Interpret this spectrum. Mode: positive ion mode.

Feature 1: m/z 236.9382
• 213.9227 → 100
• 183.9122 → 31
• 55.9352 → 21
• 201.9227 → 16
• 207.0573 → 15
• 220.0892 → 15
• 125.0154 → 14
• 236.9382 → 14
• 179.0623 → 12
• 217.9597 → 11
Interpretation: Likely iron adduct ion: FeC4H7NO5S+. A better scan would help confirm this. RT = 1.3 min

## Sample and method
MS platform: Q Exactive
Study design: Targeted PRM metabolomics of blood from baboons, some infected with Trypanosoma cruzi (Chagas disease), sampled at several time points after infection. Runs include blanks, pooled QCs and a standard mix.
Run details: method: polar-C18, positive PRM, Q Exactive Plus; run type: blank
Study: Massive UTEP BB Pos PRM 04192019
